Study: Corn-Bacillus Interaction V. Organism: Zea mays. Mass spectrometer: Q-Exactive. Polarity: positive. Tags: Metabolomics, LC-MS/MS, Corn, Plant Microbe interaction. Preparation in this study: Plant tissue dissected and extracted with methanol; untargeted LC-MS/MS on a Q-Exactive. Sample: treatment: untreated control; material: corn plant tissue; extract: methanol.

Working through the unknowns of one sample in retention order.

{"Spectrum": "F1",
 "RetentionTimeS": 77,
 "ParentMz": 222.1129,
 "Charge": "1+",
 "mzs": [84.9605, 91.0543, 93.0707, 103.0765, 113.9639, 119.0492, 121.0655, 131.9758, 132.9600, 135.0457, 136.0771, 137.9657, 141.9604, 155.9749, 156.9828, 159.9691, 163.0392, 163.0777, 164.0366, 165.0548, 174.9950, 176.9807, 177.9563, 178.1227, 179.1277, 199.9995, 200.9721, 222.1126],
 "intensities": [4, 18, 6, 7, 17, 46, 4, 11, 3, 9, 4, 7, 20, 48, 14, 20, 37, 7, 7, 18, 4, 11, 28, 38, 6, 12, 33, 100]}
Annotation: The ion is C12H16NO3+.

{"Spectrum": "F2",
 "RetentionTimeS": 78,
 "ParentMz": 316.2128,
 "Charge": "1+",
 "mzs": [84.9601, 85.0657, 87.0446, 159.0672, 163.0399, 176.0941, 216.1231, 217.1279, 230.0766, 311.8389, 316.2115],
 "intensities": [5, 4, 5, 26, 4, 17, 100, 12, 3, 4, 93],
 "ann": ["", "", "C4H7O2+", "C10H9NO+•", "", "", "C10H18NO4+", "", "", "", "precursor"]}
Annotation: Tentatively COC(=O)CCC(=O)OCCN1C(C)(C)CC(O)CC1(C)C (C16H29NO5, [M+H]+).
Structure candidates for C16H29NO5 [M+H]+, most likely first: COC(=O)CCC(=O)OCCN1C(C)(C)CC(O)CC1(C)C 0.62 | C=C(CC(=O)OC)OOCCN1C(C)(C)CC(O)CC1(C)C 0.06 | COC(=O)CCC(=O)OCCN1C(C)(C)CCC(O)C1(C)C 0.03 | none of these 0.29

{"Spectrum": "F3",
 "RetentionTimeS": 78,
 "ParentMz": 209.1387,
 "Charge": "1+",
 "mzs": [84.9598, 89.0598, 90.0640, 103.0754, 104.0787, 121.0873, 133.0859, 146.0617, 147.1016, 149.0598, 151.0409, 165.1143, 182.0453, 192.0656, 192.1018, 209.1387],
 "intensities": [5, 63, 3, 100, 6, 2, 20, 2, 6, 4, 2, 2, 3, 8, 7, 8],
 "ann": ["", "C4H9O2+", "", "C5H11O2+", "", "", "C6H13O3+", "", "C7H15O3+", "", "", "", "", "", "", "precursor"]}
Annotation: Tentatively COCCOCCOCCOCCO (C9H20O5, [M+H]+).
Structure candidates for C9H20O5 [M+H]+, most likely first: COCCOCCOCCOCCO 0.68 | none of these 0.32

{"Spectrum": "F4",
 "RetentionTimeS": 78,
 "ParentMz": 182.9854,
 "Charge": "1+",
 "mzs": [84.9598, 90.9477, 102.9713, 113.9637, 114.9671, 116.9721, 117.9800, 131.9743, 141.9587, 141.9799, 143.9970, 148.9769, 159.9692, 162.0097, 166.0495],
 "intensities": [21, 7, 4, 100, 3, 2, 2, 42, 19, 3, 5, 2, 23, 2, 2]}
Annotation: Reads as inorganic or metal-containing ion.

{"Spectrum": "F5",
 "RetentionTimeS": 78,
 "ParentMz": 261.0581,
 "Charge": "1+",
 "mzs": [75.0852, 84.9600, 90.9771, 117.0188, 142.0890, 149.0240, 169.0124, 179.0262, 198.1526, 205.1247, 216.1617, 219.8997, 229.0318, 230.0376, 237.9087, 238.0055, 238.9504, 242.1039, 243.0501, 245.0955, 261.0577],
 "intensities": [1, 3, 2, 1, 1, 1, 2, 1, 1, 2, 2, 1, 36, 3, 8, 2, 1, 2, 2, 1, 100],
 "ann": ["", "", "", "", "", "", "C7H5O5+", "", "", "", "", "", "C7H10NaO7+", "", "", "", "", "", "", "", "precursor"]}
Annotation: Ion C8H14NaO8+, likely [M+Na]+ of C8H14O8; structure open.
Structure candidates for C8H14O8 [M+Na]+, most likely first: COC1(C(=O)O)OC(CO)C(O)C(O)C1O 0.15 | COC(C(O)C(=O)O)C(OC)C(O)C(=O)O (in silico) 0.05 | none of these 0.80

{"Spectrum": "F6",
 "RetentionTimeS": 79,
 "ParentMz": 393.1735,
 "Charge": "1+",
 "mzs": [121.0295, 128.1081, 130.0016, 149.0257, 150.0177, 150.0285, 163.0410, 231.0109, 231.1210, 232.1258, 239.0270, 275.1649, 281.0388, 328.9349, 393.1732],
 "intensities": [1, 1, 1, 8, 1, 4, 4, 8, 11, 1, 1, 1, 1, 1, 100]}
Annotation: Best ion formula, uncertain: C15H30NaO10+. A better scan would help confirm this.

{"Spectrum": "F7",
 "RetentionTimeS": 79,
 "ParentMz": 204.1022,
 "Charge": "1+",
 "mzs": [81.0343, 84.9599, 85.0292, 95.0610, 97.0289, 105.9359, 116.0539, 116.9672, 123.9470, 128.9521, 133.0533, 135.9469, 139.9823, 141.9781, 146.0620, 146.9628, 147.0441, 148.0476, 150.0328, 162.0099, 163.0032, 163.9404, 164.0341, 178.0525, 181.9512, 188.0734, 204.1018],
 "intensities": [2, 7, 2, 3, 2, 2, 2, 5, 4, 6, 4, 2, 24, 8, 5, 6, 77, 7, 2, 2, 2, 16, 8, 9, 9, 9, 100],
 "ann": ["", "", "", "", "", "", "", "", "", "", "", "", "", "", "", "", "C9H7O2+", "", "", "", "", "", "", "", "", "", "precursor"]}
Annotation: Best ion formula, uncertain: C12H14NO2+.

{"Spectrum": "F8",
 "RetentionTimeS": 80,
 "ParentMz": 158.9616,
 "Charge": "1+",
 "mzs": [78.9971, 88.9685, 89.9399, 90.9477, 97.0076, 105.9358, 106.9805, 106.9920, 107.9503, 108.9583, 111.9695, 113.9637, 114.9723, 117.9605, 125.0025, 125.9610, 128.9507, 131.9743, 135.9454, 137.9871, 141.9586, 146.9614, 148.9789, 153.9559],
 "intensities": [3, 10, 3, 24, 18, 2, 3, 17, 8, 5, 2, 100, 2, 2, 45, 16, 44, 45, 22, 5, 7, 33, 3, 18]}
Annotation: Reads as inorganic or metal-containing ion.

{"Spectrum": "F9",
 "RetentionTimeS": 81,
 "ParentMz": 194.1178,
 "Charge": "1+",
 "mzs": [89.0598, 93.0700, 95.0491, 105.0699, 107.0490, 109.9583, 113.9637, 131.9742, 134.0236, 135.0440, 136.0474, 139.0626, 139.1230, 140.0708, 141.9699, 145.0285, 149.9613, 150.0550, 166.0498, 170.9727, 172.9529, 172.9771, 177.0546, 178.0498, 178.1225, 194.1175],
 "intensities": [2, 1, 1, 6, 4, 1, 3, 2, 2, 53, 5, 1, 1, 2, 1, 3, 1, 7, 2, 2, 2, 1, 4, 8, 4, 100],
 "ann": ["", "", "", "C8H9+", "C7H7O+", "", "", "", "", "C8H7O2+", "", "", "", "", "", "", "", "C8H8NO2+", "", "", "", "", "", "", "", "precursor"]}
Annotation: Ion C11H16NO2+, likely [M+H]+ of C11H15NO2; structure open.

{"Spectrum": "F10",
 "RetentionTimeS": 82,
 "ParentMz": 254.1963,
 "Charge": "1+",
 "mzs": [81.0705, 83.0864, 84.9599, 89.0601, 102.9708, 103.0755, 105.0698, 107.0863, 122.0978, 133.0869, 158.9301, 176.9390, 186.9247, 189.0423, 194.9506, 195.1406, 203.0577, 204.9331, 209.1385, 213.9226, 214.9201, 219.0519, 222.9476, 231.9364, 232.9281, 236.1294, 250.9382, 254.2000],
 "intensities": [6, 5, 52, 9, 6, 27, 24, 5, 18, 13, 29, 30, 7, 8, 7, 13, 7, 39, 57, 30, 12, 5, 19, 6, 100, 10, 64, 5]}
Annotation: Best ion formula, uncertain: C11H28NO5+. A better scan would help confirm this. Some main peaks are unassigned, so the spectrum may be mixed.

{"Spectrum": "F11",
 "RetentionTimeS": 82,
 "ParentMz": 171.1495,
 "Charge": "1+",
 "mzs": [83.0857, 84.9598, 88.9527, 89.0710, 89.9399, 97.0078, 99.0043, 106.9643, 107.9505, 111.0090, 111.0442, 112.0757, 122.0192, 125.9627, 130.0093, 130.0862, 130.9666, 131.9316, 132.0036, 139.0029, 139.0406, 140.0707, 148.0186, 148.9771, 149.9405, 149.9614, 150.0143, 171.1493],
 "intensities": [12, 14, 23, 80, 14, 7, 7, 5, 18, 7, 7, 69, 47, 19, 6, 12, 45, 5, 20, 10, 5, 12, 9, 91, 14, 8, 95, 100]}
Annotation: Best ion formula, uncertain: C9H19N2O+. A better scan would help confirm this. Some main peaks are unassigned, so the spectrum may be mixed.

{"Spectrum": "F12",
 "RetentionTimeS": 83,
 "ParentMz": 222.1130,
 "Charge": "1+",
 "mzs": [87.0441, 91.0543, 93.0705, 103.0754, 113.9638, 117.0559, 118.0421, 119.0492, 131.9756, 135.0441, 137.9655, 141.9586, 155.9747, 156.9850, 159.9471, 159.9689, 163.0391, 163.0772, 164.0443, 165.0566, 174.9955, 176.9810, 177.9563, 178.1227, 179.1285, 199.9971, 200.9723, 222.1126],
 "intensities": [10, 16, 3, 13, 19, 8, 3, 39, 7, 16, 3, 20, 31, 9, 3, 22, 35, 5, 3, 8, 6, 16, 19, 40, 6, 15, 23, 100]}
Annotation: The ion is C12H16NO3+.

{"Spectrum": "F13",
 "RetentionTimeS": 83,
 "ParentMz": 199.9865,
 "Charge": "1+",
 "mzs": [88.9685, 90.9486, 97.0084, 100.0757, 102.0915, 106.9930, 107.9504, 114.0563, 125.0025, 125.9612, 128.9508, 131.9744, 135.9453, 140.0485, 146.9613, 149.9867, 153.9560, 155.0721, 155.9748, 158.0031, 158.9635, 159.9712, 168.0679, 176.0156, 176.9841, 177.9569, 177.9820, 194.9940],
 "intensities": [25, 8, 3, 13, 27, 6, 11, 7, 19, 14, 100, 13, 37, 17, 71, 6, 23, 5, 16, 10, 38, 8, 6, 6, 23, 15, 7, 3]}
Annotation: Reads as inorganic or metal-containing ion.

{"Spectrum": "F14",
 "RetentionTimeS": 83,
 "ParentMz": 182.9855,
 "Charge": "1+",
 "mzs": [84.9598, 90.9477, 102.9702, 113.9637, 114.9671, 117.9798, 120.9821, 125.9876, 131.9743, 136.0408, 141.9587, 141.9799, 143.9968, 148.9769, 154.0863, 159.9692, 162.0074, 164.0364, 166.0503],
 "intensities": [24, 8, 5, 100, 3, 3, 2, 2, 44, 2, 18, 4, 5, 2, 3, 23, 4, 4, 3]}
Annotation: Reads as inorganic or metal-containing ion.

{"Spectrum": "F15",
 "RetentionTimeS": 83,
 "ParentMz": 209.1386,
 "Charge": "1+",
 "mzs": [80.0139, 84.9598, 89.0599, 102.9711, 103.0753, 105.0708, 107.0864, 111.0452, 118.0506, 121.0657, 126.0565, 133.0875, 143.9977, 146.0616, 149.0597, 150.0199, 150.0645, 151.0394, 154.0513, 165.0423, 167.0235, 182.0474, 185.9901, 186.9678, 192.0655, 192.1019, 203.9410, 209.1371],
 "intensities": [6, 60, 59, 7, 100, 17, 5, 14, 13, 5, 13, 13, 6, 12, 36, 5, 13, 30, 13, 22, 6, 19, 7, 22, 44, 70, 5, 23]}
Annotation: Tentatively COCCOCCOCCOCCO (C9H20O5, [M+H]+). Some main peaks are unassigned, so the spectrum may be mixed.

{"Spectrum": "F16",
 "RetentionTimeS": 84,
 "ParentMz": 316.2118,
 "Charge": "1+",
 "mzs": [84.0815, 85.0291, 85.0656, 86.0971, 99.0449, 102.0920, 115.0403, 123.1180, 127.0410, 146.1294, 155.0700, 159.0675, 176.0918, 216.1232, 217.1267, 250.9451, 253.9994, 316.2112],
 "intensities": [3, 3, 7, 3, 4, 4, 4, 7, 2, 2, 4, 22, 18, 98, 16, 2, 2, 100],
 "ann": ["", "", "C5H9O+", "", "", "", "", "", "", "", "", "C10H9NO+•", "C7H14NO4+", "C10H18NO4+", "", "", "", "precursor"]}
Annotation: Tentatively COC(=O)CCC(=O)OCCN1C(C)(C)CC(O)CC1(C)C (C16H29NO5, [M+H]+).
Structure candidates for C16H29NO5 [M+H]+, most likely first: COC(=O)CCC(=O)OCCN1C(C)(C)CC(O)CC1(C)C 0.64 | C=C(CC(=O)OC)OOCCN1C(C)(C)CC(O)CC1(C)C 0.06 | COC(=O)CCC(=O)OCCN1C(C)(C)CCC(O)C1(C)C 0.03 | none of these 0.27

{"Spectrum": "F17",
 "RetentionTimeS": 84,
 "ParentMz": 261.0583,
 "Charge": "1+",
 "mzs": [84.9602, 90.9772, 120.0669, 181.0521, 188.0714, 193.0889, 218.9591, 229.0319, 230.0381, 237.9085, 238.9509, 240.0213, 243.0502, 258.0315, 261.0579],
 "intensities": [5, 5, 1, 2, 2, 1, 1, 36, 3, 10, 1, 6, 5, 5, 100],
 "ann": ["", "", "", "", "", "", "", "C7H10NaO7+", "", "", "", "", "", "", "precursor"]}
Annotation: Ion C8H14NaO8+, likely [M+Na]+ of C8H14O8; structure open.
Structure candidates for C8H14O8 [M+Na]+, most likely first: COC1(C(=O)O)OC(CO)C(O)C(O)C1O 0.15 | COC(C(O)C(=O)O)C(OC)C(O)C(=O)O (in silico) 0.05 | none of these 0.80

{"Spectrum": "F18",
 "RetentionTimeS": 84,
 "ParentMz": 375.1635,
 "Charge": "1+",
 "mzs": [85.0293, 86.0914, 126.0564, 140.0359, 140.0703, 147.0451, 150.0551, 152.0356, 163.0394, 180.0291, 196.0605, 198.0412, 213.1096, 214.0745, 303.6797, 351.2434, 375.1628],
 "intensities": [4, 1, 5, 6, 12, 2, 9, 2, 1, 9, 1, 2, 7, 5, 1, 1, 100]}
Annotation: Best ion formula, uncertain: C15H28NaO9+. Another ion of the same compound would help confirm this.

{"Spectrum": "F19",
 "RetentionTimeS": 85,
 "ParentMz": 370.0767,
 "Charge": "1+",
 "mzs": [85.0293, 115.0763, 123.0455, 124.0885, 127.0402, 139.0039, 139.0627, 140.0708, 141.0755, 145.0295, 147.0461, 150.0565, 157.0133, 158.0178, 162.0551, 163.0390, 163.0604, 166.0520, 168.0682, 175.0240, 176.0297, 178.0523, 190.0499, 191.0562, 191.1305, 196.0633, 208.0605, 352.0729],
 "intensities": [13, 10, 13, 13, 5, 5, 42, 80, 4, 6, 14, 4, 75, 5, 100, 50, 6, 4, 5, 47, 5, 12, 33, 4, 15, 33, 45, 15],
 "ann": ["C4H5O2+", "C6H11O2+", "", "", "", "", "C7H9NO2+•", "C7H10NO2+", "", "C9H5O2+", "", "", "C6H5O5+", "", "C9H8NO2+", "C9H7O3+", "", "", "", "C6H7O6+", "", "", "C10H8NO3+", "", "", "", "C10H10NO4+", ""]}
Annotation: Ion C15H16NO10+, likely [M+H]+ of C15H15NO10; structure open. A better scan would help confirm this.
